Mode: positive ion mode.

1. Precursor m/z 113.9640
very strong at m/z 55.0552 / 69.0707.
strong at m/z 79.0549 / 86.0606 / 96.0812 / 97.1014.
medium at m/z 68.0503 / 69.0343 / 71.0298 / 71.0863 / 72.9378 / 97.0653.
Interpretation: No confident formula. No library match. It comes off at 40.4 min.

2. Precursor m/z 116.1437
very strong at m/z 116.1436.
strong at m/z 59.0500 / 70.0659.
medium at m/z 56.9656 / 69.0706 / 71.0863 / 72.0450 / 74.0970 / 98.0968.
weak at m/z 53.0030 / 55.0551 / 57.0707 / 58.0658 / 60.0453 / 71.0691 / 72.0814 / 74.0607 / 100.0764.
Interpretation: Best ion formula, uncertain: C7H18N+. This spectrum alone may not be enough to confirm it. It comes off at 40.4 min.

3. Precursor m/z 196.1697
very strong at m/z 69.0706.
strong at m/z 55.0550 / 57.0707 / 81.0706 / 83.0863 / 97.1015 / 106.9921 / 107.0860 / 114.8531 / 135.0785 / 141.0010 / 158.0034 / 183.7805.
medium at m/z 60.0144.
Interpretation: Best ion formula, uncertain: C12H22NO+. It comes off at 40.5 min.
Annotated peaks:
107.0860 C8H11+ (C4H11NO lost)
97.1015 C7H13+ (C5H9NO lost)
83.0863 C6H11+
81.0706 C6H9+
69.0706 C5H9+
57.0707 C4H9+
55.0550 C4H7+

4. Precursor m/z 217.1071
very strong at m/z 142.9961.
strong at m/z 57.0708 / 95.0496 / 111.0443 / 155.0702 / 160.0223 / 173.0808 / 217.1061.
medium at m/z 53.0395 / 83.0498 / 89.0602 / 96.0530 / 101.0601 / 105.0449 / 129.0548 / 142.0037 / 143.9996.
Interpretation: Best ion formula, uncertain: C10H17O5+. It comes off at 40.5 min.
Annotated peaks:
217.1061 C10H17O5+ precursor
173.0808 C8H13O4+ (C2H4O lost)
155.0702 C8H11O3+ (C2H6O2 lost)
129.0548 C6H9O3+ (C4H8O2 lost)
111.0443 C6H7O2+
101.0601 C5H9O2+
95.0496 C6H7O+
89.0602 C4H9O2+
83.0498 C5H7O+
57.0708 C4H9+
53.0395 C4H5+

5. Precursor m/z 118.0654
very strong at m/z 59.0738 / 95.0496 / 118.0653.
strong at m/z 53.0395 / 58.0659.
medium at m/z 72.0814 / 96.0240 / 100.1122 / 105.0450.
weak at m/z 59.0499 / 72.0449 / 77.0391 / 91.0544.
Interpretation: Best ion formula, uncertain: C8H8N+. This spectrum alone may not be enough to confirm it. It comes off at 40.6 min.

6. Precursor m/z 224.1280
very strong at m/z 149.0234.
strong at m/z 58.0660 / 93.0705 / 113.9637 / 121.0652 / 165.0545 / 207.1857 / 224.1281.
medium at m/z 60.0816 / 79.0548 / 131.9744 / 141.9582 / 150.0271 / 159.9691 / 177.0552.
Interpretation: Best ion formula, uncertain: C12H18NO3+. This spectrum alone may not be enough to confirm it. It comes off at 40.6 min.

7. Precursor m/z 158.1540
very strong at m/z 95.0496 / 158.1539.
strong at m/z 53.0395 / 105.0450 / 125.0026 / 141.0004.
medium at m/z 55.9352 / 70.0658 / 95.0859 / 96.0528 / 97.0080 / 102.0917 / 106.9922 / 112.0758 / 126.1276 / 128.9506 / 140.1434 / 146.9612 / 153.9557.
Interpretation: Best ion formula, uncertain: C9H20NO+. Much of the strong signal is not assigned to this ion. It comes off at 40.6 min.

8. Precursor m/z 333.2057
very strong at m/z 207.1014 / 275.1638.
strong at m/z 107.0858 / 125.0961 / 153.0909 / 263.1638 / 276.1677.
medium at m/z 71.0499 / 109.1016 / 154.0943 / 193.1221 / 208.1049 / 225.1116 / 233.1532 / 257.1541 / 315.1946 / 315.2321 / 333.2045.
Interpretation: [M+H]+ of C20H28O4; a weak lead is Cannabichromanon, CCCCCc1cc(O)c2c(c1)OC(C)(C)C(CCC(C)=O)C2=O or something close to it. Class: Benzopyrans. It comes off at 40.8 min.
Candidates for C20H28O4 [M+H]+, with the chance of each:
Cannabichromanon, CCCCCc1cc(O)c2c(c1)OC(C)(C)C(CCC(C)=O)C2=O, p=33%
other, p=67%
Annotated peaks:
333.2045 C20H29O4+ precursor
315.1946 C20H27O3+ (H2O lost)
275.1638 C17H23O3+ (C3H6O lost)
263.1638 C16H23O3+ (C4H6O lost)
257.1541 C17H21O2+ (C3H8O2 lost)
233.1532 C15H21O2+
225.1116 C12H17O4+
207.1014 C12H15O3+
193.1221 C12H17O2+
153.0909 C9H13O2+
125.0961 C8H13O+
109.1016 C8H13+
107.0858 C8H11+
71.0499 C4H7O+

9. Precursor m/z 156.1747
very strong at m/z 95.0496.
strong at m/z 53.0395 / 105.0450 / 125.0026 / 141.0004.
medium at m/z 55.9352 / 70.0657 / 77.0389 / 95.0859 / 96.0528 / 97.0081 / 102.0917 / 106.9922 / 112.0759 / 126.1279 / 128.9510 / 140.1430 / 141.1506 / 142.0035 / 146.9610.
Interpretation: C10H22N+; most likely C10H18 as [M+NH4]+. No structure assigned. Much of the strong signal is not assigned to this ion. It comes off at 40.8 min.

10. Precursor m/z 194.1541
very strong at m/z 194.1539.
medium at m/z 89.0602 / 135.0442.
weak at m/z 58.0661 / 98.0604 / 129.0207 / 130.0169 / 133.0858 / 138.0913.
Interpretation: Best ion formula, uncertain: C12H20NO+. This spectrum alone may not be enough to confirm it. It comes off at 40.8 min.

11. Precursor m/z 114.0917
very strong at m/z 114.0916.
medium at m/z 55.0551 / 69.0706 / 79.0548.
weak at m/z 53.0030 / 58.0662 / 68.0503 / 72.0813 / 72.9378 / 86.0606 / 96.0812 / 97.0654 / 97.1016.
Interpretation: [M+H]+ of C6H11NO; probably Caprolactam, OC1=NCCCCC1 or a near isomer. It comes off at 40.9 min.
Candidates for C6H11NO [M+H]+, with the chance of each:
Caprolactam, OC1=NCCCCC1, p=42%
Cyclohexanone oxime, ON=C1CCCCC1, p=7%
other, p=51%
Annotated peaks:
114.0916 C6H12NO+ precursor
97.0654 C6H9O+ (NH3 lost)
96.0812 C6H10N+ (H2O lost)
86.0606 C4H8NO+ (C2H4 lost)
79.0548 C6H7+ (H2O + NH3 lost)
72.0813 C4H10N+ (C2H2O lost)
69.0706 C5H9+ (CH3NO lost)
68.0503 C4H6N+ (C2H6O lost)
55.0551 C4H7+ (C2H5NO lost)
53.0030 C3HO+ (C3H11N lost)

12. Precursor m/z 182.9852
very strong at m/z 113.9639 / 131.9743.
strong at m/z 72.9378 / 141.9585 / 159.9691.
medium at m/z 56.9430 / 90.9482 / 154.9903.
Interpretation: Reads as inorganic or metal-containing ion. It comes off at 40.9 min.

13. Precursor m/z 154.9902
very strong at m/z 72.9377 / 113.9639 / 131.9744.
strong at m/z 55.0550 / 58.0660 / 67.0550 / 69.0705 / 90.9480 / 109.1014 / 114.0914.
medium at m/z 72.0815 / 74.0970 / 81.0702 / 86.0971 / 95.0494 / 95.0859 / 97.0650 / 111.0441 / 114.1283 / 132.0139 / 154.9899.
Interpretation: Reads as iron adduct ion (FeC4H7N2O+). It comes off at 40.9 min.

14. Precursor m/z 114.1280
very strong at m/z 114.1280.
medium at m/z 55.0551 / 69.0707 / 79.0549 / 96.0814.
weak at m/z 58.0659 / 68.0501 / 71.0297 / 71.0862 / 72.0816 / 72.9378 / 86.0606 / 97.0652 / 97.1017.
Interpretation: Best ion formula, uncertain: C7H16N+. This spectrum alone may not be enough to confirm it. It comes off at 40.9 min.
Candidates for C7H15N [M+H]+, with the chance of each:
Azocane, C1CCCNCCC1, p=8%
2,6-Dimethylpiperidine, CC1CCCC(C)N1, p=3%
2-ethylpiperidine, CCC1CCCCN1, p=3%
2,4-dimethylpiperidine, CC1CCNC(C)C1, p=3%
other, p=83%
Annotated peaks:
114.1280 C7H16N+ precursor
97.1017 C7H13+ (NH3 lost)
72.0816 C4H10N+ (C3H6 lost)
71.0862 C5H11+ (C2H5N lost)
69.0707 C5H9+ (C2H7N lost)
58.0659 C3H8N+ (C4H8 lost)
55.0551 C4H7+ (C3H9N lost)

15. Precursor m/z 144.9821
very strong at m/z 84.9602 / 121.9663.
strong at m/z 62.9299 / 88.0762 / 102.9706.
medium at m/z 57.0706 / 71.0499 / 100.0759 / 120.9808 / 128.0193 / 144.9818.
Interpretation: Reads as iron adduct ion (FeC3H7NO2+). It comes off at 40.9 min.

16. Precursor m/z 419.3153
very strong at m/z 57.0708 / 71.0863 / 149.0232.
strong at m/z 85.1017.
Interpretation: C26H43O4+; most likely C26H42O4 as [M+H]+. No structure assigned. Class: Benzene and substituted derivatives. It comes off at 40.9 min.
Candidates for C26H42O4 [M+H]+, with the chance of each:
Diisononyl phthalate, CC(C)CCCCCCOC(=O)c1ccccc1C(=O)OCCCCCCC(C)C, p=30%
Bis(3,5,5-trimethylhexyl) phthalate, CC(CCOC(=O)c1ccccc1C(=O)OCCC(C)CC(C)(C)C)CC(C)(C)C, p=5%
bis(2,4-dimethylheptyl) benzene-1,2-dicarboxylate, CCCC(C)CC(C)COC(=O)c1ccccc1C(=O)OCC(C)CC(C)CCC, p=3%
other, p=62%
Annotated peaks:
149.0232 C8H5O3+
85.1017 C6H13+
71.0863 C5H11+
57.0708 C4H9+

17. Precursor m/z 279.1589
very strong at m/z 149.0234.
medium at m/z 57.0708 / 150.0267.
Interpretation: C16H23O4+; most likely C16H22O4 as [M+H]+. No structure assigned. Class: Benzene and substituted derivatives. It comes off at 41.0 min.
Candidates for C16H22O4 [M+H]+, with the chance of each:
Dibutyl phthalate, CCCCOC(=O)c1ccccc1C(=O)OCCCC, p=30%
Diisobutyl phthalate, CC(C)COC(=O)c1ccccc1C(=O)OCC(C)C, p=11%
other, p=59%
Annotated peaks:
149.0234 C8H5O3+
57.0708 C4H9+

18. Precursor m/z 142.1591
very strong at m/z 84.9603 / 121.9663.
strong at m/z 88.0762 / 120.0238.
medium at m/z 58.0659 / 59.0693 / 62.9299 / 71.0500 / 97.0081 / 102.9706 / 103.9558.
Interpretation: Best ion formula, uncertain: C9H20N+. This scan alone may not settle the call. Much of the strong signal is not assigned to this ion. It comes off at 41.0 min.

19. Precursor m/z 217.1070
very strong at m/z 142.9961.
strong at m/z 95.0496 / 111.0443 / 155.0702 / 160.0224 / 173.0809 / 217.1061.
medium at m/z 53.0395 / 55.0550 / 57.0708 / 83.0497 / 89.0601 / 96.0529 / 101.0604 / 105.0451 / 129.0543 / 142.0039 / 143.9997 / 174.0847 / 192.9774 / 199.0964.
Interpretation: Best ion formula, uncertain: C10H17O5+. It comes off at 41.0 min.
Annotated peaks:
217.1061 C10H17O5+ precursor
199.0964 C10H15O4+ (H2O lost)
173.0809 C8H13O4+ (C2H4O lost)
155.0702 C8H11O3+ (C2H6O2 lost)
129.0543 C6H9O3+ (C4H8O2 lost)
111.0443 C6H7O2+
101.0604 C5H9O2+
95.0496 C6H7O+
89.0601 C4H9O2+
83.0497 C5H7O+
57.0708 C4H9+
55.0550 C4H7+
53.0395 C4H5+

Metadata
Study organism: Water
Sample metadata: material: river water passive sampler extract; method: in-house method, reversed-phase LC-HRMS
Keywords: Network
